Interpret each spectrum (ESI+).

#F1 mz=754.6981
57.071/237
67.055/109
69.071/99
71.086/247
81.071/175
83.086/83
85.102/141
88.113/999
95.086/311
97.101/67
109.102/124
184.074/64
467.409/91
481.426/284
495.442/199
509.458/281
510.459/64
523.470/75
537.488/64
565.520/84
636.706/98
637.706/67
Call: Best ion formula, uncertain: C46H92NO6+. This scan alone may not settle the call. RT = 959 s.
Peaks:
- 636.706 C43H90NO+
- 565.520 C36H69O4+
- 537.488 C34H65O4+
- 523.470 C33H63O4+
- 509.458 C32H61O4+
- 495.442 C31H59O4+
- 481.426 C30H57O4+
- 467.409 C29H55O4+
- 109.102 C8H13+
- 97.101 C7H13+
- 95.086 C7H11+
- 85.102 C6H13+
- 83.086 C6H11+
- 81.071 C6H9+
- 71.086 C5H11+
- 69.071 C5H9+
- 67.055 C5H7+
- 57.071 C4H9+

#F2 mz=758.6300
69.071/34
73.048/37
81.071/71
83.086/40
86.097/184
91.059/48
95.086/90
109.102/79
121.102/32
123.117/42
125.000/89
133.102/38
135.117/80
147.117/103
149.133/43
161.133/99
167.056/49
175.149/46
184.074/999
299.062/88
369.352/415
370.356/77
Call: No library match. No confident formula. Low-mass fragments fit 109.102 C8H13+, 95.086 C7H11+, 86.097 C5H12N+, 81.071 C6H9+. RT = 976 s

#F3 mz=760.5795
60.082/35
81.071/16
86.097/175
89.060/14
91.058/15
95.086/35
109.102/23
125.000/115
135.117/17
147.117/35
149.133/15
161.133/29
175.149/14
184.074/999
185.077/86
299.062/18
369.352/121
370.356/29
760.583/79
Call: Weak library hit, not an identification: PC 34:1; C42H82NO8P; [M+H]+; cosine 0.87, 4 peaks. No confident formula. Low-mass fragments fit 86.097 C5H12N+. RT = 983 s

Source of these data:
Species: Homo sapiens
Acquired on: Q-Exactive
Preparation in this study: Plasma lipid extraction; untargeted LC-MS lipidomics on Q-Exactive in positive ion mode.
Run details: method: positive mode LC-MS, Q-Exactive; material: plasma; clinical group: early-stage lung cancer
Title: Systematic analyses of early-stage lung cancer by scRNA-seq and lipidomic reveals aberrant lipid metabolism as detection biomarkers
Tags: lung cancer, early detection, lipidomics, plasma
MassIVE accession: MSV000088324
